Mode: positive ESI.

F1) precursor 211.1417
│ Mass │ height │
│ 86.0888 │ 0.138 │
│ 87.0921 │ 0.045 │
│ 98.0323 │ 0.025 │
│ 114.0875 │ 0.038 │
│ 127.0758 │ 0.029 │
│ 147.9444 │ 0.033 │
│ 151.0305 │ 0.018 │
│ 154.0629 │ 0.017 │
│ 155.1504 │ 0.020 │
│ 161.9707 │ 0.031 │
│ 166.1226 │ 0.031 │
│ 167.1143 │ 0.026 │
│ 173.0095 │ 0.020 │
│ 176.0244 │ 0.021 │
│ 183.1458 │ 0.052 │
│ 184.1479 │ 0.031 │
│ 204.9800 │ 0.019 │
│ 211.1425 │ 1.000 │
Precursor loses CO to 183.1458. Formula: undetermined. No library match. tR 243 s.

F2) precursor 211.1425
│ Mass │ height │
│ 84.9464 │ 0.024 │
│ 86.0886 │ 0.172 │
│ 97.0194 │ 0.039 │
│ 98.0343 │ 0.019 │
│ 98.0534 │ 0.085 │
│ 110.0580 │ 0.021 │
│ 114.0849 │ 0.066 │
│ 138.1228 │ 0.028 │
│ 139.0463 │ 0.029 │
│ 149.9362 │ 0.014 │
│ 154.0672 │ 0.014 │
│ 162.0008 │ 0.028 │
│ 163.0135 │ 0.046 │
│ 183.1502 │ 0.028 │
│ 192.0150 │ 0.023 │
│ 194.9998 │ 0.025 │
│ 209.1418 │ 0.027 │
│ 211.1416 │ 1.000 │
Composition C11H19N2O2+; not identified further. This scan alone may not settle the call. tR 232 s.

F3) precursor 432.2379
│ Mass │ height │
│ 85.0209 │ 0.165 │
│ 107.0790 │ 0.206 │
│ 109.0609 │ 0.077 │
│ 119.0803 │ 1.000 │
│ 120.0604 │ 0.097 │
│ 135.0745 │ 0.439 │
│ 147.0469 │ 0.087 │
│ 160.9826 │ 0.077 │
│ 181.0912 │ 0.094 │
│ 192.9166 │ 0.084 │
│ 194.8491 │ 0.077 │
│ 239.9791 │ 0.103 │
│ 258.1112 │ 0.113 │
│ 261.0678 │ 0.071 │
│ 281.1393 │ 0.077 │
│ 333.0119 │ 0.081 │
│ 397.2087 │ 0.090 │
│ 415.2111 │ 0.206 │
Best ion formula, uncertain: C24H34NO6+. This scan alone may not settle the call. tR 238 s.

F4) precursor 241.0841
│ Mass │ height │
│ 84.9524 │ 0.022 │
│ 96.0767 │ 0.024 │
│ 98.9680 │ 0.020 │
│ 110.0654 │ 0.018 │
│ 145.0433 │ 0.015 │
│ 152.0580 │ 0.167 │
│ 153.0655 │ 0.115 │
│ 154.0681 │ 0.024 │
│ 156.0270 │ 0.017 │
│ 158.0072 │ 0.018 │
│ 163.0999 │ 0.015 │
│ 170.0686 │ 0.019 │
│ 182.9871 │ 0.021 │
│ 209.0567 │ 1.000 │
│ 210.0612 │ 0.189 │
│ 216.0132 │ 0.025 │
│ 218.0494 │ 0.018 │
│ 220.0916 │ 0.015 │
Composition C15H13O3+; not identified further. This scan alone may not settle the call. Much of the strong signal is not assigned to this ion. tR 217 s.

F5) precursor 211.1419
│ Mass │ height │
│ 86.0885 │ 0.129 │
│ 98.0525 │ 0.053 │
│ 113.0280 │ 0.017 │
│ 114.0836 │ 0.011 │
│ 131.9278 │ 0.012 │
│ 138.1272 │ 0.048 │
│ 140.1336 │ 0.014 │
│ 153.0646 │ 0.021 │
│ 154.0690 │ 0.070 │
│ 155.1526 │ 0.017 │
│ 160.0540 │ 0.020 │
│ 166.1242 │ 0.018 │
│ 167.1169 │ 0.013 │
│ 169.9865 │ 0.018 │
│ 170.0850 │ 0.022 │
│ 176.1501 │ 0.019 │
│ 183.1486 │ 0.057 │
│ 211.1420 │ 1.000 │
Small ions: 155.1526 C9H19N2+, 138.1272 C9H16N+. Formula: undetermined. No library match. tR 233 s.

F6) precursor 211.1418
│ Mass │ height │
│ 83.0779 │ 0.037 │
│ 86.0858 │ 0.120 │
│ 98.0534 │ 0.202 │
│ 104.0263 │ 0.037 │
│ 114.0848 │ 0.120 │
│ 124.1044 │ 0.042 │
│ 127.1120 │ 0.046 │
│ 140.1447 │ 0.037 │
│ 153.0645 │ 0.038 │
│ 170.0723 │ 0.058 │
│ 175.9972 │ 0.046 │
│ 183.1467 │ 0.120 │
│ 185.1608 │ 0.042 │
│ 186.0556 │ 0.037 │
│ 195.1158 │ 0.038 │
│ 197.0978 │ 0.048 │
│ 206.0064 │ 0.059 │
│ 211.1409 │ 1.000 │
Precursor loses CO to 183.1467. Small ions: 127.1120 C8H15O+. Formula: undetermined. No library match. tR 229 s.

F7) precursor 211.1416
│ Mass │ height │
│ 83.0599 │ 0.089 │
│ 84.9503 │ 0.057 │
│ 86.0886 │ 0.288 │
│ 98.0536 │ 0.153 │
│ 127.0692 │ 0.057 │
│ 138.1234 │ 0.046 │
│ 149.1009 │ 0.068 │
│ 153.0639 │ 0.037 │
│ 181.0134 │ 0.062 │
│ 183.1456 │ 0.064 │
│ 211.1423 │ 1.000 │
Precursor loses CO to 183.1456. Formula: undetermined. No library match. tR 224 s.

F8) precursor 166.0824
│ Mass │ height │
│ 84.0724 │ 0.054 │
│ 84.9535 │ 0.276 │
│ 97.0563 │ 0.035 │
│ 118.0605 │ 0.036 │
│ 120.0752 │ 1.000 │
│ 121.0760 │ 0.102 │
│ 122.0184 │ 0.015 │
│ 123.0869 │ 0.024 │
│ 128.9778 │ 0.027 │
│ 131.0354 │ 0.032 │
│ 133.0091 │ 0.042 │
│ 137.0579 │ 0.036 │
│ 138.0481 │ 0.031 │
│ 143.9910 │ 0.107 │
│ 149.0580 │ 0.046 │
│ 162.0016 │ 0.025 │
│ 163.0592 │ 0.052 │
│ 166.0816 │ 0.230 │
Formula candidates: C4H12N3O4+ 0.61. Top candidate: [M+H]+ of C4H11N3O4. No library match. tR 229 s.

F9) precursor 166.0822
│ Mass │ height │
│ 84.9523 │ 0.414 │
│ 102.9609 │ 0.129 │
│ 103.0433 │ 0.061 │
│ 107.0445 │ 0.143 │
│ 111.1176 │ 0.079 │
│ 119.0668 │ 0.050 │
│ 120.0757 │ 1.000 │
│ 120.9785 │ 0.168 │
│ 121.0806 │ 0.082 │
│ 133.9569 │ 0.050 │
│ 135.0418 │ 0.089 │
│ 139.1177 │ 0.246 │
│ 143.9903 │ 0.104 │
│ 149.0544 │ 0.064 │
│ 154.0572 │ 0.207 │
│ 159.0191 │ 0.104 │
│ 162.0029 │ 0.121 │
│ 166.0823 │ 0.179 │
Precursor loses CH2O2 to 120.0757. Formula: undetermined. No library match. tR 194 s.

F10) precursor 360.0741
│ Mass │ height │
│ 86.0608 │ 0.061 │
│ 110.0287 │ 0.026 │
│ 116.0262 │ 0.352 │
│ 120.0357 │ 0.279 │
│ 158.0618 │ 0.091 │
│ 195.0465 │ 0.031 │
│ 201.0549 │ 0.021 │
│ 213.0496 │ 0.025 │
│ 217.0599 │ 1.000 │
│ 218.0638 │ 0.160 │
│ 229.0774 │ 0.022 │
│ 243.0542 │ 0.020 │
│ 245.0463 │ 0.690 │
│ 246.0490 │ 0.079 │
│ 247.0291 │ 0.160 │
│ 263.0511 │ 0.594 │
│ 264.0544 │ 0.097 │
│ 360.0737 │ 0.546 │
Small ions: 86.0608 C4H8NO+. Formula: undetermined. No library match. tR 141 s.

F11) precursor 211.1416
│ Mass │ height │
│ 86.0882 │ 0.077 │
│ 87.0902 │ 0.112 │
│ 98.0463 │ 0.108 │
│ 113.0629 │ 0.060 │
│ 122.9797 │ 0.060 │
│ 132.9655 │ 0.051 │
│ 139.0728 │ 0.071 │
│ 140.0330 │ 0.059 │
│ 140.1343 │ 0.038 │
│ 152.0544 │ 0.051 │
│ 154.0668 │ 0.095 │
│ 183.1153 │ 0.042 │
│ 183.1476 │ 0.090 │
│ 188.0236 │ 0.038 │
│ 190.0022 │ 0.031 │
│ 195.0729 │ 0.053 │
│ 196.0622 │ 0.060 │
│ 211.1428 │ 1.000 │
Small ions: 87.0902 C4H11N2+. Formula: undetermined. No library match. tR 194 s.

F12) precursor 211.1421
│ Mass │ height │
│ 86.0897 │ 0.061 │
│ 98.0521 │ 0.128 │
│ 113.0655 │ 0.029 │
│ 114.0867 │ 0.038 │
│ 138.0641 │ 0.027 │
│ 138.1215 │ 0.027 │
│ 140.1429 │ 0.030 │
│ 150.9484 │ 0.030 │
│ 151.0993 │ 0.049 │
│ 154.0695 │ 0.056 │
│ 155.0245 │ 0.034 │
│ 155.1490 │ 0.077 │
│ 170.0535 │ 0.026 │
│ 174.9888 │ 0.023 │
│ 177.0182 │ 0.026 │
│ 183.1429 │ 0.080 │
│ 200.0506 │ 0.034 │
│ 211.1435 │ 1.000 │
Composition C11H19N2O2+; not identified further. This scan alone may not settle the call. tR 246 s.

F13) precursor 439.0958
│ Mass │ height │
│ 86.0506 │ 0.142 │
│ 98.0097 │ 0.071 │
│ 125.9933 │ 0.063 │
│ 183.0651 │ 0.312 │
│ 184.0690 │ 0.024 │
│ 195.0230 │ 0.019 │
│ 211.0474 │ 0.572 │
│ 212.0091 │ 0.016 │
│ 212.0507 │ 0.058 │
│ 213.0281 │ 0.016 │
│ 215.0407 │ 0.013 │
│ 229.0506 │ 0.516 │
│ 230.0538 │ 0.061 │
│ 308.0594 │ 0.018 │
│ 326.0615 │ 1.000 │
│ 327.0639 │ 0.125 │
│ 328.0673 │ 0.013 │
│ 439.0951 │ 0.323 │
Formula candidates: C18H19N2O11+ 0.10. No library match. tR 153 s.

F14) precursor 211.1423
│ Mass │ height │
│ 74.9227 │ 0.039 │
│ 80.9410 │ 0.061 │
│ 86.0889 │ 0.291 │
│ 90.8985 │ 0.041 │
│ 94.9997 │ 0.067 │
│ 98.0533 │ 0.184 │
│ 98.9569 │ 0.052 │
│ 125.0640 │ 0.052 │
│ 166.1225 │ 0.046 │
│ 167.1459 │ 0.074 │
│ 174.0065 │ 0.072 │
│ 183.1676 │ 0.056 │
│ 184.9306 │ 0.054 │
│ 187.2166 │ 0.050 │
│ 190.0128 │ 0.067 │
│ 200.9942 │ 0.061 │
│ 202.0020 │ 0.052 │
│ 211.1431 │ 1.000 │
Composition C11H19N2O2+; not identified further. This scan alone may not settle the call. tR 223 s.

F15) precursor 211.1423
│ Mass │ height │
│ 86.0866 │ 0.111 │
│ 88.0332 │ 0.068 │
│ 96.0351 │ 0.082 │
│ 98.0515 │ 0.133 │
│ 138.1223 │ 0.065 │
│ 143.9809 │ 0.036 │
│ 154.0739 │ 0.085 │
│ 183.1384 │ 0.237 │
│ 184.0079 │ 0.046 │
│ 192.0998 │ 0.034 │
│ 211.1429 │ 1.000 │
Composition C11H19N2O2+; not identified further. This scan alone may not settle the call. tR 248 s.

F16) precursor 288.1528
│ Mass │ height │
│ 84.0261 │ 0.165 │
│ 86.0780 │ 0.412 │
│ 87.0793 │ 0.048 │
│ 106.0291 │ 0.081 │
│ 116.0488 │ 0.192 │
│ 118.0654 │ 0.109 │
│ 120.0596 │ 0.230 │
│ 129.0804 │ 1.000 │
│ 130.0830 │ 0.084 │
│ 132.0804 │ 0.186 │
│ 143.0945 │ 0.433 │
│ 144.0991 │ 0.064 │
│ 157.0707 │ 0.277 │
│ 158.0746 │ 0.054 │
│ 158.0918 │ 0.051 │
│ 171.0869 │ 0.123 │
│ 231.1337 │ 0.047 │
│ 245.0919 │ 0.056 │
Small ions: 132.0804 C9H10N+, 118.0654 C8H8N+, 116.0488 C8H6N+. Formula: undetermined. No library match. tR 120 s.

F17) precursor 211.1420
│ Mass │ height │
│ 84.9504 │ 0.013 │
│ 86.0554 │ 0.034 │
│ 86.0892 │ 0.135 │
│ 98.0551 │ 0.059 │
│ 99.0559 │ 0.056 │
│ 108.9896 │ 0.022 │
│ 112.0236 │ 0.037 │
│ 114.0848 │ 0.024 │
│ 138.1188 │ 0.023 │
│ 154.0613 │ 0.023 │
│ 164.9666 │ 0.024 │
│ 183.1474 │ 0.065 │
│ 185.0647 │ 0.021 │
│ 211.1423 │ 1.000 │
Precursor loses CO to 183.1474. Formula: undetermined. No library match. tR 193 s.

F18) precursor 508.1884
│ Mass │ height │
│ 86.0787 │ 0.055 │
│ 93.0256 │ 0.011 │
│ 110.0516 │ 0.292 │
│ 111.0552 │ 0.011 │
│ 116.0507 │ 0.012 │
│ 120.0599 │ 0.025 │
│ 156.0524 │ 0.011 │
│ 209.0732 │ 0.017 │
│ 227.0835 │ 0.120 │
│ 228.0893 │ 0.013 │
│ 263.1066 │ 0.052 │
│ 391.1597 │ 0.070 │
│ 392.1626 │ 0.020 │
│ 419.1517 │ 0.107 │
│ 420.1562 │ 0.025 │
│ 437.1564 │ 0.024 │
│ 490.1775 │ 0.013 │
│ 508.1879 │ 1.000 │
Formula candidates: C24H28F2N3O7+ 0.18. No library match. tR 119 s.

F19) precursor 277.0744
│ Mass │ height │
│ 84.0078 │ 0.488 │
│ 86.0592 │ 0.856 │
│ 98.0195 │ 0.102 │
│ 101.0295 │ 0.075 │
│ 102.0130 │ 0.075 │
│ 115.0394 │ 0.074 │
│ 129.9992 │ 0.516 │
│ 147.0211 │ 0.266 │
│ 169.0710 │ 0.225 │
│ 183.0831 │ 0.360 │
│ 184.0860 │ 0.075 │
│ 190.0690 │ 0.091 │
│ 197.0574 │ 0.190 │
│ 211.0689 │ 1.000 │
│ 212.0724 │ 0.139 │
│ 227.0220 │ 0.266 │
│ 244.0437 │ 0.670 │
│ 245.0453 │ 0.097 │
Small ions: 115.0394 C5H7O3+, 86.0592 C4H8NO+, 84.0078 C3H2NO2+. Formula: undetermined. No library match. tR 142 s.

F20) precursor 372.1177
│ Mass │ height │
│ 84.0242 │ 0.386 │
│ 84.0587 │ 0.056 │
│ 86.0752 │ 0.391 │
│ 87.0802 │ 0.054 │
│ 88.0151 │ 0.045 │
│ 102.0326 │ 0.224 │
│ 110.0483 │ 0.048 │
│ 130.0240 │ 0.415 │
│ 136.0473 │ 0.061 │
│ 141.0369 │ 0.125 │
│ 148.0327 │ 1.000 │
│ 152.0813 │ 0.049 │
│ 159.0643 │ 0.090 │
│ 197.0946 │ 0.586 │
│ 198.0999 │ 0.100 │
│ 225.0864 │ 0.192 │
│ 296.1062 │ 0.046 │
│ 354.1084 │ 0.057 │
Formula candidates: C16H20F2N3O3S+ 0.32. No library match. tR 123 s.

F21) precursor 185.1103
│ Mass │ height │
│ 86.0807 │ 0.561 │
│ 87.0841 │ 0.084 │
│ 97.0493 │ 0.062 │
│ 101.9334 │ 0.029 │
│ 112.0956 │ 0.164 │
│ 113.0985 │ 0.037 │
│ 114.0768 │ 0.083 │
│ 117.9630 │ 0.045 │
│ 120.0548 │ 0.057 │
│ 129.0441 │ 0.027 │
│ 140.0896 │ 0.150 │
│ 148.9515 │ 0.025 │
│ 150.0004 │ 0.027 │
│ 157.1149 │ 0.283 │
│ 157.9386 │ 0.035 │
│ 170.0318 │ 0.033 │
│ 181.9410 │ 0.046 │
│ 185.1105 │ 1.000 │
Precursor loses CO to 157.1149, CH3NO to 140.0896. Formula: undetermined. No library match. tR 115 s.

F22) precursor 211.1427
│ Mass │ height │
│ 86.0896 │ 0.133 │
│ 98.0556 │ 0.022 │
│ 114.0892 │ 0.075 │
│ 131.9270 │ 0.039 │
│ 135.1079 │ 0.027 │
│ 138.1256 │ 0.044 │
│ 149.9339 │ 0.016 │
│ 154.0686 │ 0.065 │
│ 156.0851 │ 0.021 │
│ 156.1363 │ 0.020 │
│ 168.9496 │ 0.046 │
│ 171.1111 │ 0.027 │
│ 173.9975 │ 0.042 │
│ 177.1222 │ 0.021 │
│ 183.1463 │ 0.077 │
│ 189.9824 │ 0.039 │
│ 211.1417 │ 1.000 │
Best ion formula, uncertain: C11H19N2O2+. tR 226 s.

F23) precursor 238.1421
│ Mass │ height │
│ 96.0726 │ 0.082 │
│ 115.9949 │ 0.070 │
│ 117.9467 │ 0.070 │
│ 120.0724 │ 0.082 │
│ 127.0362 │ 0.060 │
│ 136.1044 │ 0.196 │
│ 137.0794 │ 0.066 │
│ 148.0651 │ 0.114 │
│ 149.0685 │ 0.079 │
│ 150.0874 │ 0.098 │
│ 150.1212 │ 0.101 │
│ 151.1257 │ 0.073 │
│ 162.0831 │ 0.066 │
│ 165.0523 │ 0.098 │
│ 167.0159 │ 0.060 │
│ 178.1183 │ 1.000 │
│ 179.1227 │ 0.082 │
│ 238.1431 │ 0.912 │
Composition C13H20NO3+; not identified further. This scan alone may not settle the call. Much of the strong signal is not assigned to this ion. tR 203 s.

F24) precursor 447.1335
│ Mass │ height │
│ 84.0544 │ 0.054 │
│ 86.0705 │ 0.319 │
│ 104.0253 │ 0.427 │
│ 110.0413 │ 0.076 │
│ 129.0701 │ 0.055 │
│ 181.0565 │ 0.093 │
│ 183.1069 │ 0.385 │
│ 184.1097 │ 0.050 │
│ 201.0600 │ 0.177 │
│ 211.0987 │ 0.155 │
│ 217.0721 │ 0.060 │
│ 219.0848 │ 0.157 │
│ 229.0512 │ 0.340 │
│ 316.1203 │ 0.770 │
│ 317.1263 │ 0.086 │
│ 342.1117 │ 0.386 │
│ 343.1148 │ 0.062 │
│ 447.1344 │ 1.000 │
Small ions: 129.0701 C10H9+, 84.0544 C3H6N3+. Formula candidates: C20H23N4O6S+ 0.20. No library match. tR 128 s.

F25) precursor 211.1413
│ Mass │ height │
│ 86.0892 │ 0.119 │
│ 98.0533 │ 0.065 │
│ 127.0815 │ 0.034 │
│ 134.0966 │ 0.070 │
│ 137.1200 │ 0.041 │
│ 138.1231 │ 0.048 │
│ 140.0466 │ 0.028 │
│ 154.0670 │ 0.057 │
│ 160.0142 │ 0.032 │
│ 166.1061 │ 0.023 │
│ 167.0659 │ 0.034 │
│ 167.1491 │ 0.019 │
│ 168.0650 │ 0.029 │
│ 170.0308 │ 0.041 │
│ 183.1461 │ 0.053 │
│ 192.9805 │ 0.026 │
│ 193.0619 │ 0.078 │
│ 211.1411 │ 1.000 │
Precursor loses CO to 183.1461. Formula: undetermined. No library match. tR 199 s.

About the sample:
Species named by the depositors: Homo sapiens
Acquired on: maXis
Preparation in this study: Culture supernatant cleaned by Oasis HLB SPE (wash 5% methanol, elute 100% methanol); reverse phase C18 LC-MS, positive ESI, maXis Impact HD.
This injection: material: culture supernatant; extract: SPE, 100% methanol elution; strain: Lactobacillus crispatus 125-2-CHN; medium: tryptic soy broth; method: C18 reverse phase, positive ESI, maXis Impact HD; setting: aerobic
Project: HMP cultures full set
Repository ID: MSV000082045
